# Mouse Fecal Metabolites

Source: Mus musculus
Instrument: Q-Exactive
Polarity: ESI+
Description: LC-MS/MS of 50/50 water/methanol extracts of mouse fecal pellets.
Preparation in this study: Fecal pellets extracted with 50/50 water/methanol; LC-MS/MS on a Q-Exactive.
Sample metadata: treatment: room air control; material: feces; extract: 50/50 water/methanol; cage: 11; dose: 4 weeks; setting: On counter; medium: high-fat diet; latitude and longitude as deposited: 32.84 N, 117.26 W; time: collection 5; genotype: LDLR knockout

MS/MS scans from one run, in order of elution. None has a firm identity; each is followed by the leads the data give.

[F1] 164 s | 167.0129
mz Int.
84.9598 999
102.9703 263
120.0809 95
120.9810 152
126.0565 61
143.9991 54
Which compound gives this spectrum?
Likely inorganic or metal-containing ion. Estimated probability 0.80.

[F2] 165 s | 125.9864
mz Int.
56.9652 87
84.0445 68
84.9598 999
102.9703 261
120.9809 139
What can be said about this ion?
Likely calcium adduct ion: CaC3H4NO2+. Estimated probability 0.65.

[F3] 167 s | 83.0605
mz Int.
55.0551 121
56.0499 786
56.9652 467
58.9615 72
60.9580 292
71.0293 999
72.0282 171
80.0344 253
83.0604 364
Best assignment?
Composition C4H7N2+; not identified further. A better scan would help confirm this. Much of the strong signal is not assigned to this ion.

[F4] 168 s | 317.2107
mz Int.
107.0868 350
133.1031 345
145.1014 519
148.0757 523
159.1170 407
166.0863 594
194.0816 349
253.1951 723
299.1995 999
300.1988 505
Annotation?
Neutral losses: H2O to 299.1995, CH2O2 + H2O to 253.1951. Low-mass fragments fit 159.1170 C12H15+, 145.1014 C11H13+, 107.0868 C8H11+.

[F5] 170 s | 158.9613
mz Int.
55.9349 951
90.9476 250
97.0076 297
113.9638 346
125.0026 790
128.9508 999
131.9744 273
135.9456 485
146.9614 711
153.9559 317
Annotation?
Likely inorganic or metal-containing ion. Estimated probability 0.80.

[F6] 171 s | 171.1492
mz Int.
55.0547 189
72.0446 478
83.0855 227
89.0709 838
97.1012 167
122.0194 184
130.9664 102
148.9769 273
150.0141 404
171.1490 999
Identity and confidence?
[M+H]+ of C9H18N2O; best candidate, uncertain: 3-Cyclohexyl-1,1-dimethylurea, CN(C)C(=O)NC1CCCCC1. Estimated probability 0.62.
Candidates for C9H18N2O [M+H]+, with the chance of each: 3-Cyclohexyl-1,1-dimethylurea, CN(C)C(=O)NC1CCCCC1: 62%; not listed: 38%

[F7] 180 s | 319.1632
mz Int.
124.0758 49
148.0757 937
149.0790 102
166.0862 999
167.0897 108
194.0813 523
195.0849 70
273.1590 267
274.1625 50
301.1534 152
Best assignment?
Formula candidates: C17H23N2O4+ (score 0.61, explains 80%). The first would be C17H22N2O4 as [M+H]+. Neutral losses: H2O to 301.1534, CH2O2 to 273.1590.

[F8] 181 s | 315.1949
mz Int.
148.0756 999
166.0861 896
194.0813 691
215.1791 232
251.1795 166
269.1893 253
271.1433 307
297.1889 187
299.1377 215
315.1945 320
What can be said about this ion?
Composition C20H27O3+; not identified further. Much of the strong signal is not assigned to this ion.
